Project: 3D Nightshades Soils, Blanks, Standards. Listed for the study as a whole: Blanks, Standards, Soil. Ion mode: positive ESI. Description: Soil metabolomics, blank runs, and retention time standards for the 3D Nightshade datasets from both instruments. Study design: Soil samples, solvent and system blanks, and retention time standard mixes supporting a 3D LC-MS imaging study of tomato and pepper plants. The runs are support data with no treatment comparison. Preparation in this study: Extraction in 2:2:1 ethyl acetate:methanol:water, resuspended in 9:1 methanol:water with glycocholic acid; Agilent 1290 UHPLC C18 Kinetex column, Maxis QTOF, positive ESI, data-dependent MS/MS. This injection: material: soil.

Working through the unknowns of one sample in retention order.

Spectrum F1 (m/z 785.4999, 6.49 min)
785.500 / 100 C40H74NaO13+ (precursor); 243.121 / 1; 523.266 / 1 C22H44NaO12+; 271.152 / 1; 507.272 / 1 C22H44NaO11+; 191.143 / 1 C13H19O+; 331.176 / 1; 375.190 / 1
Call: Tentatively CCC(C)(C)c1ccc(OCCOCCOCCOCCOCCOCCOCCOCCOCCOCCOCCOCCO)c(C(C)(C)CC)c1 (C40H74O13, [M+Na]+). This ion alone may not settle the call. (p = 0.65)

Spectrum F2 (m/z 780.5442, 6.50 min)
235.169 / 100 C15H23O2+; 133.087 / 96 C6H13O3+ from *CCOCCOCCO; 177.112 / 71 C8H17O4+ from *CCOCCOCCOCCO; 305.247 / 71 C20H33O2+ from *CCOCCOc1ccc(C(C)(C)CC)cc1C(C)(C)CC; 191.144 / 65 C13H19O+; 165.092 / 57 C10H13O2+; 205.158 / 54 C14H21O+; 217.159 / 52 C15H21O+; 147.082 / 51 C10H11O+; 149.097 / 40 C10H13O+; 121.067 / 36; 135.079 / 32 C9H11O+; 219.175 / 32 C15H23O+; 279.195 / 28 C17H27O3+; 209.117 / 28 C12H17O3+; 191.106 / 25 C12H15O2+; 161.134 / 25 C12H17+; 306.251 / 25
Call: Likely CCC(C)(C)c1ccc(OCCOCCOCCOCCOCCOCCOCCOCCOCCOCCOCCOCCO)c(C(C)(C)CC)c1 (C40H74O13, [M+NH4]+). (p = 0.70).
Candidates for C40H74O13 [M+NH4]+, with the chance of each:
  0.70 CCC(C)(C)c1ccc(OCCOCCOCCOCCOCCOCCOCCOCCOCCOCCOCCOCCO)c(C(C)(C)CC)c1
  0.30 none of these

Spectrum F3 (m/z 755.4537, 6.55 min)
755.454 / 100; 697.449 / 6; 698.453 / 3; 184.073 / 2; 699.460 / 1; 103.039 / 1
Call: Formula candidates: C40H67O13+ (score 0.19, explains 100%).

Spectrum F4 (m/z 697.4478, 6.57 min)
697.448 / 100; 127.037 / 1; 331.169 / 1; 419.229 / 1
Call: Tentatively CCCCCc1ccc(OCCOCCOCCOCCOCCOCCOCCOCCOCCOCCO)c(CCCCC)c1 (C36H66O11, [M+Na]+). This scan alone may not settle the call. (p = 0.53).
Candidates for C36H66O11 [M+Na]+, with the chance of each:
  0.53 CCCCCc1ccc(OCCOCCOCCOCCOCCOCCOCCOCCOCCOCCO)c(CCCCC)c1
  0.47 none of these

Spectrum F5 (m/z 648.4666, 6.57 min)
235.170 / 100 C15H23O2+; 133.087 / 93; 165.092 / 54 C10H13O2+; 191.143 / 48 C13H19O+; 147.081 / 46 C10H11O+; 561.360 / 45 C29H53O10+ loss of C5H13N; 177.113 / 41; 305.246 / 38 C20H33O2+; 209.117 / 32 C12H17O3+; 121.066 / 25 C8H9O+; 217.160 / 24 C15H21O+; 221.137 / 24; 205.159 / 22 C14H21O+; 648.466 / 20 C34H66NO10+ (precursor); 149.097 / 19 C10H13O+; 261.220 / 17 C18H29O+; 236.173 / 16; 175.094 / 15 C8H15O4+
Call: Tentatively CCC(C)(C)c1ccc(OCCOCCOCCOCCOCCOCCOCCOCCOCCO)c(C(C)(C)CC)c1 (C34H62O10, [M+NH4]+). (p = 0.68).
Candidates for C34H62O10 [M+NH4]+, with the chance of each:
  0.68 CCC(C)(C)c1ccc(OCCOCCOCCOCCOCCOCCOCCOCCOCCO)c(C(C)(C)CC)c1
  0.32 none of these
